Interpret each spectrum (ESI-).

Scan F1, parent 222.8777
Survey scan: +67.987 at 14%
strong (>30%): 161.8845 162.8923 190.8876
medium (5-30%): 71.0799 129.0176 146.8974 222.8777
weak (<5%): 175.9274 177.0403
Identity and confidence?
Likely inorganic or metal-containing ion. Confidence 0.80. It comes off at 21.5 min. Collision energy 21.5.

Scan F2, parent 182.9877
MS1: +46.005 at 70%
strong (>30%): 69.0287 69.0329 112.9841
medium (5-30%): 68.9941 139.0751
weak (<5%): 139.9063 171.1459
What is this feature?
Likely inorganic or metal-containing ion. This scan alone may not settle the call. Confidence 0.78. It comes off at 21.5 min. Collision energy 21.5.

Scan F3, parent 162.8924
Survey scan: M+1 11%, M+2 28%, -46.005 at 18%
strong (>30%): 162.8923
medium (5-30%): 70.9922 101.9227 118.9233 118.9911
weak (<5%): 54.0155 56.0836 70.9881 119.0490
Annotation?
Likely inorganic or metal-containing ion. This scan alone may not settle the call. Confidence 0.78. It comes off at 21.5 min. Collision energy 21.5.

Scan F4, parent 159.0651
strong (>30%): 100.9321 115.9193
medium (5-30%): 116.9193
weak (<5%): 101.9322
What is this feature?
Likely inorganic or metal-containing ion. Confidence 0.80. The spectrum may be mixed. It comes off at 21.5 min. Collision energy 21.5.

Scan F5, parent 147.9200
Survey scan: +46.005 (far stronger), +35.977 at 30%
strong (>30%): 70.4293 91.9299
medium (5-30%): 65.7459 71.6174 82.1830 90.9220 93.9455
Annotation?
Likely inorganic or metal-containing ion. This scan alone may not settle the call. Confidence 0.78. It comes off at 21.5 min. Collision energy 21.5.

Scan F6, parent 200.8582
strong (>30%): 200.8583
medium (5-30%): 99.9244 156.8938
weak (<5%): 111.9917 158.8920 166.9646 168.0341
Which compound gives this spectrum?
Likely inorganic or metal-containing ion. Confidence 0.80. The spectrum may be mixed. It comes off at 21.5 min. Collision energy 21.5.

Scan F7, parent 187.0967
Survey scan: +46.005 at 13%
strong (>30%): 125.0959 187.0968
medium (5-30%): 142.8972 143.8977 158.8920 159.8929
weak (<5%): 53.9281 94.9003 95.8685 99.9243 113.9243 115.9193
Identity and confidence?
Likely inorganic or metal-containing ion. This scan alone may not settle the call. Confidence 0.78. It comes off at 21.5 min. Collision energy 21.5.

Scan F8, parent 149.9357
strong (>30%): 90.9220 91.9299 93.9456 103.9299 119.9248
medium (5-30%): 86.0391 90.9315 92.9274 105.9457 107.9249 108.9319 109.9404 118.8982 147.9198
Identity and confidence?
Likely inorganic or metal-containing ion. Confidence 0.80. It comes off at 21.6 min. Collision energy 21.5.

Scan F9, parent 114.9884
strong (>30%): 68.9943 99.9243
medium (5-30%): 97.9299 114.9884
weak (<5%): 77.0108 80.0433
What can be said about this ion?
Likely inorganic or metal-containing ion. This scan alone may not settle the call. Confidence 0.78. The spectrum may be mixed. It comes off at 21.6 min. Collision energy 21.5.

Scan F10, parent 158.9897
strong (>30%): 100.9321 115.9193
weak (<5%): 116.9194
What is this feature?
Likely inorganic or metal-containing ion. Confidence 0.80. The spectrum may be mixed. It comes off at 21.6 min. Collision energy 21.5.

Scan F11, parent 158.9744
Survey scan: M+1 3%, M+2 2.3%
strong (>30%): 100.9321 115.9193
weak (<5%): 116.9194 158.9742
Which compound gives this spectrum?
Likely inorganic or metal-containing ion. Confidence 0.80. It comes off at 21.6 min. Collision energy 21.5.

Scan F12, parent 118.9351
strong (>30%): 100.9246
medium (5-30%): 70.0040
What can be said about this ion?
Likely inorganic or metal-containing ion. This scan alone may not settle the call. Confidence 0.78. The spectrum may be mixed. It comes off at 21.6 min. Collision energy 21.5.

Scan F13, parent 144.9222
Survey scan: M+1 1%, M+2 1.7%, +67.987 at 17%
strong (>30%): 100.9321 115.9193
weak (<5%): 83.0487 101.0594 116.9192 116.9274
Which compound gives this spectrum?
Likely inorganic or metal-containing ion. Confidence 0.80. It comes off at 21.6 min. Collision energy 21.5.

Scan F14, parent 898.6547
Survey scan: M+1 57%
strong (>30%): 279.2324 [C18H31O2-] 898.6561 [C50H93NO10P- (precursor)]
medium (5-30%): 99.8532 367.3565
weak (<5%): 149.9271 161.0323 296.9804 [C11H6O8P-] 392.2810 [C23H38NO4-]
Identity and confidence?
C50H93NO10P-; most likely C50H94NO10P as [M-H]-. No structure assigned. Class: Glycerophospholipids. Confidence 0.87. It comes off at 21.6 min. Collision energy 21.5.

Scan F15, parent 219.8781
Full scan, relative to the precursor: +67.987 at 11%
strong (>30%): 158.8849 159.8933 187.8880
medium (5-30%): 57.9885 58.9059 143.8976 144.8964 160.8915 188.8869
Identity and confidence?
Likely inorganic or metal-containing ion. Confidence 0.80. It comes off at 21.6 min. Collision energy 21.5.

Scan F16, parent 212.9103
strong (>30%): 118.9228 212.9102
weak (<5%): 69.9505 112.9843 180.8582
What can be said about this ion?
Likely inorganic or metal-containing ion. Confidence 0.80. It comes off at 21.6 min. Collision energy 21.5.

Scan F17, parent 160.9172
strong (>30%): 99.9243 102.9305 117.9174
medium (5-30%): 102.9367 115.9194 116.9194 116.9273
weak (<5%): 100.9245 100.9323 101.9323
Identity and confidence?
Likely inorganic or metal-containing ion. Confidence 0.80. The spectrum may be mixed. It comes off at 21.6 min. Collision energy 21.5.

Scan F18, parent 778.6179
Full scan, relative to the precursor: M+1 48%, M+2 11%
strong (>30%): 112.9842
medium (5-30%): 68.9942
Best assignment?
Best ion formula, uncertain: C44H85NNaO8-. This ion alone may not settle the call. It comes off at 21.6 min. Collision energy 21.5.

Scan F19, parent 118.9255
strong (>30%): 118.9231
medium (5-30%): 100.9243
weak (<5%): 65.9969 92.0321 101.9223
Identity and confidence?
Likely inorganic or metal-containing ion. Confidence 0.65. The spectrum may be mixed. It comes off at 21.7 min. Collision energy 21.5.

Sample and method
Sample origin: Solanum lycopersicum
Instrument: Thermo Q Exactive Plus Orbitrap
Study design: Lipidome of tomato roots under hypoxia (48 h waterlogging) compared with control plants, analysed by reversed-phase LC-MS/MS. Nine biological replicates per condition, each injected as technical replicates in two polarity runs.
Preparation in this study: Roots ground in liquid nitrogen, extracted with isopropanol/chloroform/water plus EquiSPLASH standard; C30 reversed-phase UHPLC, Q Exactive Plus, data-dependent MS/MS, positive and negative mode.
Run details: method: C30 reversed phase, negative mode; material: roots; treatment: hypoxia (48 h waterlogging); strain: Moneymaker; extract: isopropanol/chloroform/methanol lipid extraction
Title: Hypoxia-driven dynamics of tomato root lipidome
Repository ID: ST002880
